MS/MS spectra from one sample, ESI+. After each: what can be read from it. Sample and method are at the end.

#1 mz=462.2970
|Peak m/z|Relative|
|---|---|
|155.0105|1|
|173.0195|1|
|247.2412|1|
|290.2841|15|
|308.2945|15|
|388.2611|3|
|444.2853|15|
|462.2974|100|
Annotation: A weak lead: LPE O-18:3, C23H44NO6P, [M+H]+. This ion alone may not settle the call. Retention time: 94 s.
Fragment ions: 155.0105: C3H8O5P+; 247.2412: C18H31+; 290.2841: C20H36N+ (loss of C3H9O6P); 308.2945: C20H38NO+ (loss of C3H7O5P); 388.2611: C20H39NO4P+ (loss of C3H6O2); 444.2853: C23H43NO5P+ (loss of H2O); 462.2974: C23H45NO6P+ (precursor)

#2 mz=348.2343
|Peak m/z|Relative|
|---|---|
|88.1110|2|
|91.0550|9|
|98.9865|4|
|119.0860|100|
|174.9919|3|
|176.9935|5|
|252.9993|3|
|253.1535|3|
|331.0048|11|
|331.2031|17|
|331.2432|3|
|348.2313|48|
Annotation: By mass alone: 119.0860 C9H11+, 91.0550 C7H7+. Formula candidates: C21H34NOS+, score 0.37. Retention time: 116 s.

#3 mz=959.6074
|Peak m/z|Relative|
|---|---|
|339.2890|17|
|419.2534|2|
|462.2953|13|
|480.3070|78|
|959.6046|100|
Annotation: Tentative composition C46H93N2O14P2+. Likely class: Glycerophospholipids. Retention time: 108 s.
Fragment ions: 339.2890: C21H39O3+; 480.3070: C23H47NO7P+; 959.6046: C46H93N2O14P2+ (precursor)

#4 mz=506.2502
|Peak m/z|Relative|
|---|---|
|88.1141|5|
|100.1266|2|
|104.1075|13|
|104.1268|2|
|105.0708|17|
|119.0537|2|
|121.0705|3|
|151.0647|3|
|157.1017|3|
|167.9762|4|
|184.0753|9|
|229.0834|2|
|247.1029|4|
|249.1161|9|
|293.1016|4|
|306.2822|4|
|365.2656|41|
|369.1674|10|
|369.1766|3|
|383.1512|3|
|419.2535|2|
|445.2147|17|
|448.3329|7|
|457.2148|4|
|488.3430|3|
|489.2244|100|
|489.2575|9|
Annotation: Losses from the precursor: NH3 to 489.2244. By mass alone: 105.0708 C8H9+, 104.1075 C5H14NO+. Retention time: 92 s.

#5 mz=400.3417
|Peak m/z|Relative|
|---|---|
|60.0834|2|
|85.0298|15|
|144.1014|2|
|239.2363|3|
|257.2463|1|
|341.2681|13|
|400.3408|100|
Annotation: The ion is C23H46NO4+. Likely class: Fatty Acyls. Retention time: 100 s.
Fragment ions: 144.1014: C7H14NO2+; 239.2363: C16H31O+ (loss of C7H15NO3); 341.2681: C20H37O4+ (loss of C3H9N); 400.3408: C23H46NO4+ (precursor)

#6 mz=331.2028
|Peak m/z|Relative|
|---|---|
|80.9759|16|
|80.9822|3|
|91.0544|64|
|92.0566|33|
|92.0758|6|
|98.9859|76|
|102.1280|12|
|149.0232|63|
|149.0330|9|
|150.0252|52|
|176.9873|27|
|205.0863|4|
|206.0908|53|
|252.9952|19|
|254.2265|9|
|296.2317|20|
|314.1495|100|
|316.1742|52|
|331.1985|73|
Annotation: By mass alone: 102.1280 C6H16N+, 91.0544 C7H7+. Retention time: 116 s.

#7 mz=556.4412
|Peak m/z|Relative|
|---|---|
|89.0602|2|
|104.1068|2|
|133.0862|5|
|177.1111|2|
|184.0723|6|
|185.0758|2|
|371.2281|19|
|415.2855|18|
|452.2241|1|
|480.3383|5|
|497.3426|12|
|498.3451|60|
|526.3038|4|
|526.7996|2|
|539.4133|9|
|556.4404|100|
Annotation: The ion is C28H62NO9+. A better scan would help confirm this. Retention time: 95 s.

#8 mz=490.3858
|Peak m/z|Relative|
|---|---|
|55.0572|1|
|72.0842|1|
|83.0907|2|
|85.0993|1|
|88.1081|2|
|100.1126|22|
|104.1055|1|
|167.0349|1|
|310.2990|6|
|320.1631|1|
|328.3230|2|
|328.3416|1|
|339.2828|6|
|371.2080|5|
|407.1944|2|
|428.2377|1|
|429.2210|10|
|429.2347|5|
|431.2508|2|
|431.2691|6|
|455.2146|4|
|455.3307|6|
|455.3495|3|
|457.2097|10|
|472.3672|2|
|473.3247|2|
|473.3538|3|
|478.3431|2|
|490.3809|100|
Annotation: Losses from the precursor: H2O + NH3 to 455.3495. By mass alone: 100.1126 C6H14N+. Retention time: 94 s.

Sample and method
Organism or sample type: Mus musculus
Sample: genotype: db/m; enos background: +/+; material: sciatic nerve; health: control
Study: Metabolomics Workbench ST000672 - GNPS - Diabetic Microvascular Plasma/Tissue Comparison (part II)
